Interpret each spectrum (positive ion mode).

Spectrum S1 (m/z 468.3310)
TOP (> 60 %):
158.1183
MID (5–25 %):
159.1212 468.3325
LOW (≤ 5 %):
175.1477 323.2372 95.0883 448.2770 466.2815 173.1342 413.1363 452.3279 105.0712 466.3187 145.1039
Ranked ion formulas (unconfirmed): C26H46NO6+ (56% of fragment height). Retention time: 4.5 min.

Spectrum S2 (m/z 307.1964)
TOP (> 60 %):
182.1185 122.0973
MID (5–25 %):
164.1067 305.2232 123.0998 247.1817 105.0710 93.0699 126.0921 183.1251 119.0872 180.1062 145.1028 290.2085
Fragments with one fitting formula: 145.1028 C11H13+, 122.0973 C8H12N+, 119.0872 C9H11+, 105.0710 C8H9+, 93.0699 C7H9+. Retention time: 4.4 min.

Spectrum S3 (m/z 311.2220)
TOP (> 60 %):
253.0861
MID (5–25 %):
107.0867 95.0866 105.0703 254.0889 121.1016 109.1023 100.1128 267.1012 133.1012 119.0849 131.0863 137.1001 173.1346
Best ion formula, uncertain: C18H31O4+. Some main peaks are unassigned, so the spectrum may be mixed. Retention time: 4.7 min.

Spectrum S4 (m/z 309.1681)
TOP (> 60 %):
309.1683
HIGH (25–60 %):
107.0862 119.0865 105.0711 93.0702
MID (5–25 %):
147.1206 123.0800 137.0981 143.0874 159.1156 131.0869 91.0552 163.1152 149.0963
Ranked ion formulas (unconfirmed): C13H29N2O2S2+ (83% of fragment height). Fragments with one fitting formula: 143.0874 C11H11+, 137.0981 C9H13O+, 131.0869 C10H11+, 119.0865 C9H11+, 107.0862 C8H11+, 105.0711 C8H9+, 93.0702 C7H9+, 91.0552 C7H7+. Possible markers: 91.0552 (benzyl or tropylium). Retention time: 4.6 min.

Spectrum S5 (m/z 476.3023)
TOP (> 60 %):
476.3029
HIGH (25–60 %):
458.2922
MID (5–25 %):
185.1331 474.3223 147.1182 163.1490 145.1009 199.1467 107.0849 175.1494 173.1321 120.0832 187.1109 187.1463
Ion formula C27H42NO6+; adduct and structure open. Retention time: 4.8 min.

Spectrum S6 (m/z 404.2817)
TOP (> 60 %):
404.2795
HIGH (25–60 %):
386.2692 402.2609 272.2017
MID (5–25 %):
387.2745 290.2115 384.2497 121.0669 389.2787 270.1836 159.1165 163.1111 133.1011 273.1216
Best ion formula, uncertain: C24H38NO4+. Retention time: 5.0 min.

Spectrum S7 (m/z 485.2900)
TOP (> 60 %):
173.1331 [C13H17+] 159.1170 [C12H15+] 187.1491 [C14H19+] 175.1484 [C13H19+] 161.1329 [C12H17+]
HIGH (25–60 %):
147.1178 [C11H15+] 131.0849 233.1539 [C15H21O2+] 219.1392 [C14H19O2+] 133.1028 [C10H13+] 393.2784 [C27H37O2+ (loss of C2H4O4)] 145.1013 [C11H13+] 185.1336 [C14H17+] 171.1167 [C13H15+]
Best ion formula, uncertain: C29H41O6+. (p = 0.57). Retention time: 4.5 min.

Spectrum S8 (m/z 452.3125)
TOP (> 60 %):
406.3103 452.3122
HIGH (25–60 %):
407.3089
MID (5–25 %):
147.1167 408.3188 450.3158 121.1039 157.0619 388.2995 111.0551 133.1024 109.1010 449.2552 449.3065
Neutral losses: CH2O2 to 406.3103, CH2O2 + H2O to 388.2995. Fragments with one fitting formula: 133.1024 C10H13+. Retention time: 4.8 min.

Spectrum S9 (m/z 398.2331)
TOP (> 60 %):
398.2338 [C24H32NO4+ precursor]
HIGH (25–60 %):
298.1804 [C19H24NO2+ (loss of C5H8O2)]
MID (5–25 %):
280.1707 [C19H22NO+ (loss of C5H10O3)] 379.2450 131.0881
LOW (≤ 5 %):
173.0992 396.2505 281.1786 [C19H23NO+•] 299.1854 159.1170 [C12H15+] 192.1060 396.2095 171.1180 [C13H15+] 147.1154
Best ion formula, uncertain: C24H32NO4+. (p = 0.59). Retention time: 4.3 min.

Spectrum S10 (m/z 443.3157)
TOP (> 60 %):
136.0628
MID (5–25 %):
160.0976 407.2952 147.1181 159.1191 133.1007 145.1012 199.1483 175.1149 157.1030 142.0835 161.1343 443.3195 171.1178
Best ion formula, uncertain: C28H43O4+. Some main peaks are unassigned, so the spectrum may be mixed. Retention time: 4.4 min.

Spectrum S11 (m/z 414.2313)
TOP (> 60 %):
342.1744 [C17H28NO4S+ (loss of C4H8O)] 132.0115 [C4H6NO2S+]
MID (5–25 %):
343.1756 296.1698 [C16H26NO2S+ (loss of C5H10O3)] 324.1650 [C17H26NO3S+ (loss of C4H10O2)] 119.0854 [C9H11+] 414.2343 [C21H36NO5S+ precursor] 412.2522 412.3082 238.1808 [C14H24NO2+ (loss of C7H12O3S)] 147.1189 [C11H15+] 220.1705 [C14H22NO+ (loss of C7H14O4S)] 146.0269 [C5H8NO2S+] 86.0075 [C3H4NS+]
C21H36NO5S+; most likely C21H35NO5S as [M+H]+. No structure assigned. (p = 0.73). Retention time: 4.6 min.

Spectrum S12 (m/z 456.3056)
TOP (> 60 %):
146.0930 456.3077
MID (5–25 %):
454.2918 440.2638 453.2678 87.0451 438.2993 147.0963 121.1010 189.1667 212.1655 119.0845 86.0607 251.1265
Fragments with one fitting formula: 87.0451 C4H7O2+, 86.0607 C4H8NO+. Retention time: 4.1 min.

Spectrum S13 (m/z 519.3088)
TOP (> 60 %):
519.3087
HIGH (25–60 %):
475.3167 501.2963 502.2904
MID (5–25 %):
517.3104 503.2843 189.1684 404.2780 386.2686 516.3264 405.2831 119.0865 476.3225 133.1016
Fragments with one fitting formula: 133.1016 C10H13+, 119.0865 C9H11+. Retention time: 4.5 min.

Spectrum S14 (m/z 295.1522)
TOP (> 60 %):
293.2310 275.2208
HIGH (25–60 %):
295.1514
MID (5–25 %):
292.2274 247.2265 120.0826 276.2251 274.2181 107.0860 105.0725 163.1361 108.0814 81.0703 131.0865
Fragments with one fitting formula: 131.0865 C10H11+, 108.0814 C7H10N+, 107.0860 C8H11+, 81.0703 C6H9+. Retention time: 4.3 min.

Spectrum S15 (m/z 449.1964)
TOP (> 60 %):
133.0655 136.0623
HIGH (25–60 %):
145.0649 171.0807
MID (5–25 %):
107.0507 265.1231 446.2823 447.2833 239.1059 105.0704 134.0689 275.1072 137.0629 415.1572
Ranked ion formulas (unconfirmed): C19H33N2O8S+ (84% of fragment height). Fragments with one fitting formula: 107.0507 C7H7O+, 105.0704 C8H9+. Retention time: 4.4 min.

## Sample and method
Species named by the depositors: Rhinoceros
MS platform: maXis
Preparation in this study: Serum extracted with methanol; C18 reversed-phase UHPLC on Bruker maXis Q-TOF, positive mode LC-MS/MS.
Sample metadata: extract: methanol; material: serum
Title: SD Zoo - Rhino serum - 2020
Tags: Rhino, serum metabolome
